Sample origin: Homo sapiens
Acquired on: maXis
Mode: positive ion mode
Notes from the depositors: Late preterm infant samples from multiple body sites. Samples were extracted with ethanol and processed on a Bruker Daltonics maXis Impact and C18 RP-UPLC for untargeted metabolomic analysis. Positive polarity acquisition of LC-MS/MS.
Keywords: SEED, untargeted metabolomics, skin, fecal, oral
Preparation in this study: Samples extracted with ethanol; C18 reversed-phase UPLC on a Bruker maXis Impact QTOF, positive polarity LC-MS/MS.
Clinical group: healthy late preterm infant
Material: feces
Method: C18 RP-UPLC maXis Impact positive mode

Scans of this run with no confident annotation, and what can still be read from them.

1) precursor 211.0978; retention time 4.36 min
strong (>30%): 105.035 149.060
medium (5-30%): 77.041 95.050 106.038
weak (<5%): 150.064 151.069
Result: Likely 2-(2-Hydroxyethoxy)ethyl benzoate, O=C(OCCOCCO)c1ccccc1 (C11H14O4, [M+H]+). Likely class: Benzene and substituted derivatives. (p = 0.75).
Chance of each structure for C11H14O4 [M+H]+: 2-(2-Hydroxyethoxy)ethyl benzoate, O=C(OCCOCCO)c1ccccc1 (0.75); none of these (0.25)
Assigned peaks: 95.050 = C6H7O+ (C5H8O3 lost); 105.035 = C7H5O+ benzoyl; 149.060 = C9H9O2+ (piece *CCOC(=O)c1ccccc1)

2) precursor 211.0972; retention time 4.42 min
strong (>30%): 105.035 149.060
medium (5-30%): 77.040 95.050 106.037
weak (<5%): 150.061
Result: Likely 2-(2-Hydroxyethoxy)ethyl benzoate, O=C(OCCOCCO)c1ccccc1 (C11H14O4, [M+H]+). Likely class: Benzene and substituted derivatives. (p = 0.75).
Chance of each structure for C11H14O4 [M+H]+: 2-(2-Hydroxyethoxy)ethyl benzoate, O=C(OCCOCCO)c1ccccc1 (0.75); none of these (0.25)
Assigned peaks: 77.040 = C6H5+ phenyl; 95.050 = C6H7O+ (C5H8O3 lost); 105.035 = C7H5O+ benzoyl; 149.060 = C9H9O2+ (piece *CCOC(=O)c1ccccc1)

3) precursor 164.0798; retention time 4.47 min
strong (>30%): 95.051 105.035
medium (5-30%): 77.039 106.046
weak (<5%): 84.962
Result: Best ion formula, uncertain: C10H11O2+. What was isolated is the M+1 isotope of that ion. (p = 0.63)

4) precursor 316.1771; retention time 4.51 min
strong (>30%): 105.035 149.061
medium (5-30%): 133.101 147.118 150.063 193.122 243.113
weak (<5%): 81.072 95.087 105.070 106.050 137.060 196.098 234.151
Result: Likely 2-[2-[2-(2-hydroxyethoxy)ethoxy]ethoxy]ethyl benzoate, O=C(OCCOCCOCCOCCO)c1ccccc1 (C15H22O6, [M+NH4]+). Likely class: Benzene and substituted derivatives. (p = 0.76).
Chance of each structure for C15H22O6 [M+NH4]+: 2-[2-[2-(2-hydroxyethoxy)ethoxy]ethoxy]ethyl benzoate, O=C(OCCOCCOCCOCCO)c1ccccc1 (0.76); none of these (0.24)
Assigned peaks: 105.035 = C7H5O+ benzoyl; 133.101 = C10H13+ (C5H13NO6 lost); 147.118 = C11H15+ (C4H11NO6 lost); 149.061 = C9H9O2+ (piece *CCOC(=O)c1ccccc1); 193.122 = C12H17O2+ (C3H9NO4 lost)

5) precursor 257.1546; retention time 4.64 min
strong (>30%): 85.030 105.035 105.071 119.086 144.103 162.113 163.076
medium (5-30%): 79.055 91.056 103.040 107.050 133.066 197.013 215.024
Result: Best ion formula, uncertain: C17H21O2+. A better scan would help confirm this. (p = 0.85).
Assigned peaks: 79.055 = C6H7+ (C11H14O2 lost); 85.030 = C4H5O2+ (C13H16 lost); 91.056 = C7H7+ (C10H14O2 lost); 105.035 = C7H5O+ (C10H16O lost); 105.071 = C8H9+ (C9H12O2 lost); 107.050 = C7H7O+ (C10H14O lost); 119.086 = C9H11+ (C8H10O2 lost); 133.066 = C9H9O+ (C8H12O lost); 163.076 = C10H11O2+ (C7H10 lost)

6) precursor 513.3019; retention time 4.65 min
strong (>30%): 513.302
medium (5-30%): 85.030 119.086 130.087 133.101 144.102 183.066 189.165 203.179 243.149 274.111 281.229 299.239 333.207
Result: Best ion formula, uncertain: C26H45N2O6S+. (p = 0.56).
Chance of each structure for C26H44N2O6S [M+H]+: CCCCCCCC=CC=CC=CC(CC(=O)OC(CC(=O)[O-])C[N+](C)(C)C)SCC(N)C(=O)O (in silico) (0.15); none of these (0.85)
Assigned peaks: 85.030 = C4H5O2+; 119.086 = C9H11+; 130.087 = C6H12NO2+; 133.101 = C10H13+; 144.102 = C7H14NO2+; 183.066 = C9H11O4+; 189.165 = C14H21+; 203.179 = C15H23+; 243.149 = C15H19N2O+; 513.302 = precursor

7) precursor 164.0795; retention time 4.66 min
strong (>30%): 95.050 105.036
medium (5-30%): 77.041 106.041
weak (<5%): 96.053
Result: C10H11O2+; most likely C10H10O2 as [M+H]+. No structure assigned. What was isolated is the M+1 isotope of that ion. (p = 0.86)

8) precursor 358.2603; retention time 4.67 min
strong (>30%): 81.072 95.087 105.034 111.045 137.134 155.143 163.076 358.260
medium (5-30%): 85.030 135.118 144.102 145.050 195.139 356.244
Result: C19H36NO5+; most likely C19H35NO5 as [M+H]+. No structure assigned. (p = 0.76).
Assigned peaks: 81.072 = C6H9+; 85.030 = C4H5O2+; 95.087 = C7H11+; 105.034 = C7H5O+; 111.045 = C6H7O2+; 135.118 = C10H15+; 137.134 = C10H17+; 144.102 = C7H14NO2+; 145.050 = C6H9O4+; 155.143 = C10H19O+; 163.076 = C10H11O2+ (C9H25NO3 lost); 195.139 = C12H19O2+ (C7H17NO3 lost); 358.260 = precursor

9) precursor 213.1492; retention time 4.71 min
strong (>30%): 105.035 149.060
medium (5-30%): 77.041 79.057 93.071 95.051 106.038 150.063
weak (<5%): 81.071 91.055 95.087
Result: Ion formula C12H21O3+; adduct and structure open. A better scan would help confirm this. (p = 0.97).
Assigned peaks: 91.055 = C7H7+ (C5H14O3 lost); 93.071 = C7H9+ (C5H12O3 lost); 95.051 = C6H7O+ (C6H14O2 lost); 105.035 = C7H5O+ (C5H16O2 lost)

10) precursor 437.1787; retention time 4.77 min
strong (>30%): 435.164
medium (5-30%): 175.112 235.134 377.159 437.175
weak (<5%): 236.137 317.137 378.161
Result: C20H30NaO9+; most likely C20H30O9 as [M+Na]+. No structure assigned.

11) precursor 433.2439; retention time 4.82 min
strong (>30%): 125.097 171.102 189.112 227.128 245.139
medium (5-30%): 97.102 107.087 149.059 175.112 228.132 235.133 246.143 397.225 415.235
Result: Reads as magnesium adduct ion (MgC18H39N3O5S+). (p = 0.54)

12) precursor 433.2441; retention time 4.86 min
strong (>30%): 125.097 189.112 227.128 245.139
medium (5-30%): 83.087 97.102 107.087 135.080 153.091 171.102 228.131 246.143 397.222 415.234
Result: Reads as magnesium adduct ion (MgC18H39N3O5S+). (p = 0.54)

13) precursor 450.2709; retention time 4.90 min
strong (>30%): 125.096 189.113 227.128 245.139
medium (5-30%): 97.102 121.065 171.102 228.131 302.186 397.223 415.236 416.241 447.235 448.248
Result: Best ion formula, uncertain: C21H40NO9+.
Assigned peaks: 97.102 = C7H13+; 121.065 = C8H9O+; 125.096 = C8H13O+; 171.102 = C9H15O3+; 189.113 = C9H17O4+; 227.128 = C12H19O4+; 245.139 = C12H21O5+; 397.223 = C21H33O7+ (2 H2O + NH3 lost); 415.236 = C21H35O8+ (H2O + NH3 lost)

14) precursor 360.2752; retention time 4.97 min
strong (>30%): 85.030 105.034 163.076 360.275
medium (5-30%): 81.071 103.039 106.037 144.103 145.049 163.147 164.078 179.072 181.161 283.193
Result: C19H38NO5+; most likely C19H37NO5 as [M+H]+. No structure assigned. (p = 0.89).
Assigned peaks: 81.071 = C6H9+; 85.030 = C4H5O2+; 103.039 = C4H7O3+; 105.034 = C7H5O+; 144.103 = C7H14NO2+; 145.049 = C6H9O4+; 163.076 = C10H11O2+ (C9H27NO3 lost); 179.072 = C10H11O3+ (C9H27NO2 lost); 181.161 = C12H21O+ (C7H17NO4 lost); 283.193 = C16H27O4+ (C3H11NO lost); 360.275 = precursor

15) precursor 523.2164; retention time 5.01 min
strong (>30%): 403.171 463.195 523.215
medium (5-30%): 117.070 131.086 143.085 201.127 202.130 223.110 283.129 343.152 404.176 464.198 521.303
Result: Best ion formula, uncertain: C24H36NaO11+. A better scan would help confirm this. (p = 0.76).
Assigned peaks: 117.070 = C9H9+; 131.086 = C10H11+; 283.129 = C16H20NaO3+; 343.152 = C18H24NaO5+ (C6H12O6 lost); 403.171 = C20H28NaO7+ (C4H8O4 lost); 463.195 = C22H32NaO9+ (C2H4O2 lost); 523.215 = precursor

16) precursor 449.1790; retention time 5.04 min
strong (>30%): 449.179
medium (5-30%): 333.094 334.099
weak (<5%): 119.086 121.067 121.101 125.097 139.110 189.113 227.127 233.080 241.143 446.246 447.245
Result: Best ion formula, uncertain: C21H30NaO9+. A better scan would help confirm this. (p = 0.86).
Assigned peaks: 119.086 = C9H11+; 121.067 = C8H9O+; 125.097 = C8H13O+; 139.110 = C7H16NaO+; 189.113 = C9H17O4+; 333.094 = C15H18NaO7+ (C6H12O2 lost); 449.179 = precursor

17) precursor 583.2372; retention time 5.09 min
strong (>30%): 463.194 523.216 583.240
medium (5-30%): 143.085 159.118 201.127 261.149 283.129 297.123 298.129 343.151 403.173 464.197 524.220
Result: Best ion formula, uncertain: C26H40NaO13+. (p = 0.58).
Assigned peaks: 159.118 = C12H15+; 283.129 = C16H20NaO3+; 343.151 = C18H24NaO5+; 403.173 = C20H28NaO7+ (C6H12O6 lost); 523.216 = C24H36NaO11+ (C2H4O2 lost); 583.240 = precursor

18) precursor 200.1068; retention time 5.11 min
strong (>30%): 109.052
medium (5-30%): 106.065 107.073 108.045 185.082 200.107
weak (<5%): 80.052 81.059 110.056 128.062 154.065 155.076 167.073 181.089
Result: [M+H]+ of C13H13NO; a weak lead is 3-(4-methylanilino)phenol, Cc1ccc(Nc2cccc(O)c2)cc1 or something close to it. Likely class: Benzene and substituted derivatives. (p = 0.50).
Assigned peaks: 106.065 = C7H8N+ (C6H6O lost); 108.045 = C6H6NO+ (C7H8 lost); 200.107 = precursor

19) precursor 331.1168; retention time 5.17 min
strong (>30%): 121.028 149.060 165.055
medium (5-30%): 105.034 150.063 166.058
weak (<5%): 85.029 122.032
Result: C18H19O6+; most likely C18H18O6 as [M+H]+. No structure assigned. A better scan would help confirm this. (p = 0.84).
Chance of each structure for C18H18O6 [M+H]+: O=C(OCCOCCOC(=O)c1ccc(O)cc1)c1ccccc1 (in silico) (0.14); O=C(OCCOCCOC(=O)c1ccccc1O)c1ccccc1 (in silico) (0.05); none of these (0.81)
Assigned peaks: 105.034 = C7H5O+; 121.028 = C7H5O2+; 149.060 = C9H9O2+ (C9H10O4 lost); 165.055 = C9H9O3+ (C9H10O3 lost)

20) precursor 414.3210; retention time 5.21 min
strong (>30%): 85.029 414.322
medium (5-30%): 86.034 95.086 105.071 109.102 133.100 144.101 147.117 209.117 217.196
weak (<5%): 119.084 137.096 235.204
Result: C23H44NO5+; most likely C23H43NO5 as [M+H]+. No structure assigned. A better scan would help confirm this. (p = 0.77).
Assigned peaks: 85.029 = C4H5O2+; 95.086 = C7H11+; 105.071 = C8H9+; 109.102 = C8H13+; 137.096 = C9H13O+; 144.101 = C7H14NO2+; 147.117 = C11H15+; 209.117 = C12H17O3+; 217.196 = C16H25+ (C7H19NO5 lost); 414.322 = precursor

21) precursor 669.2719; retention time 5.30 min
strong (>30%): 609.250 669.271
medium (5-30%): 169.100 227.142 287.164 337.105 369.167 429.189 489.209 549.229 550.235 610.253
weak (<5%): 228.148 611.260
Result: Best ion formula, uncertain: C30H46NaO15+. A better scan would help confirm this. (p = 0.70).
Assigned peaks: 369.167 = C20H26NaO5+; 429.189 = C22H30NaO7+; 489.209 = C24H34NaO9+ (C6H12O6 lost); 549.229 = C26H38NaO11+ (C4H8O4 lost); 609.250 = C28H42NaO13+ (C2H4O2 lost); 669.271 = precursor

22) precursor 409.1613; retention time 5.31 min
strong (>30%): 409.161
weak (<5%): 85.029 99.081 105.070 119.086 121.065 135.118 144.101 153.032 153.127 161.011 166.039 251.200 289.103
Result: Best ion formula, uncertain: C22H26NaO6+. A better scan would help confirm this. (p = 0.71).
Chance of each structure for C22H26O6 [M+Na]+: Cc1cccc(C2OC3COC(c4cccc(C)c4)OC3C(C(O)CO)O2)c1 (0.12); none of these (0.88)
Assigned peaks: 85.029 = C4H5O2+; 99.081 = C6H11O+; 105.070 = C8H9+; 119.086 = C9H11+; 135.118 = C10H15+; 153.032 = C9H6NaO+; 409.161 = precursor

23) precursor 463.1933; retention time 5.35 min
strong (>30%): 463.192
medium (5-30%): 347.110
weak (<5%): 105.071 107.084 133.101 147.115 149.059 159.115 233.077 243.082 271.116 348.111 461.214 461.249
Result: C22H32NaO9+; most likely C22H32O9 as [M+Na]+. No structure assigned. (p = 0.84).
Assigned peaks: 105.071 = C8H9+; 233.077 = C11H14NaO4+; 347.110 = C16H20NaO7+ (C6H12O2 lost); 463.192 = precursor

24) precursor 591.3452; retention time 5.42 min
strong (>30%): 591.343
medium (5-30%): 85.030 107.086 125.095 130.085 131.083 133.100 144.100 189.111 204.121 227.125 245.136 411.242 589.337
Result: C32H51N2O6S+; most likely C32H50N2O6S as [M+H]+. No structure assigned. A better scan would help confirm this. (p = 0.71).
Assigned peaks: 85.030 = C4H5O2+; 107.086 = C8H11+; 125.095 = C8H13O+; 130.085 = C6H12NO2+; 131.083 = C5H11N2O2+; 133.100 = C10H13+; 189.111 = C9H17O4+; 227.125 = C7H19N2O6+

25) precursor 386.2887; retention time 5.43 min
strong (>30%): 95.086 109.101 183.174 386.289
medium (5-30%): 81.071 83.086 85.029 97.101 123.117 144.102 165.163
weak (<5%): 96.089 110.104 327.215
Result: C21H40NO5+; most likely C21H39NO5 as [M+H]+. No structure assigned. (p = 0.85).
Assigned peaks: 81.071 = C6H9+; 83.086 = C6H11+; 85.029 = C4H5O2+; 95.086 = C7H11+; 97.101 = C7H13+; 109.101 = C8H13+; 123.117 = C9H15+; 144.102 = C7H14NO2+; 165.163 = C12H21+; 183.174 = C12H23O+; 327.215 = C18H31O5+ (C3H9N lost); 386.289 = precursor

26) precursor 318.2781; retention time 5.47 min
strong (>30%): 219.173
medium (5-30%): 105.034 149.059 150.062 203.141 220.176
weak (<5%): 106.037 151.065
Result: Ion formula C21H36NO+; adduct and structure open. A better scan would help confirm this. (p = 0.98).
Assigned peaks: 105.034 = C7H5O+; 219.173 = C15H23O+ (C6H13N lost)

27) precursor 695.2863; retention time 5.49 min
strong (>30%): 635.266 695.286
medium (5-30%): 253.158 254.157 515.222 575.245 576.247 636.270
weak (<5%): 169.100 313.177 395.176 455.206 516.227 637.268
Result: Best ion formula, uncertain: C32H48NaO15+. (p = 0.58).
Assigned peaks: 313.177 = C18H26NaO3+; 395.176 = C20H27O8+; 455.206 = C24H32NaO7+; 515.222 = C26H36NaO9+ (C6H12O6 lost); 635.266 = C30H44NaO13+ (C2H4O2 lost); 695.286 = precursor

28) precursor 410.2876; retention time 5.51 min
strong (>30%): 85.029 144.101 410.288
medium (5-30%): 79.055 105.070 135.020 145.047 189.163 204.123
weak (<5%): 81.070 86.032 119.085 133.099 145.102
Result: A weak lead: CAR 16:3;O, C23H39NO5, [M+H]+. (p = 0.57).
Assigned peaks: 79.055 = C6H7+; 81.070 = C6H9+; 85.029 = C4H5O2+; 105.070 = C8H9+; 144.101 = C7H14NO2+; 189.163 = C14H21+; 204.123 = C9H18NO4+; 410.288 = precursor

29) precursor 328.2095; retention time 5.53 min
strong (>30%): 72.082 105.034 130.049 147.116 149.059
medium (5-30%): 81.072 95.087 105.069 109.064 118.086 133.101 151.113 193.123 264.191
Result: Ion formula C17H30NO5+; adduct and structure open. A better scan would help confirm this. (p = 0.97).
Assigned peaks: 72.082 = C4H10N+; 81.072 = C6H9+; 95.087 = C7H11+; 105.034 = C7H5O+; 105.069 = C8H9+; 109.064 = C7H9O+; 118.086 = C5H12NO2+; 133.101 = C10H13+ (C7H17NO5 lost); 147.116 = C11H15+ (C6H15NO5 lost); 149.059 = C9H9O2+ (C8H21NO3 lost); 151.113 = C10H15O+ (C7H15NO4 lost); 193.123 = C12H17O2+ (C5H13NO3 lost)
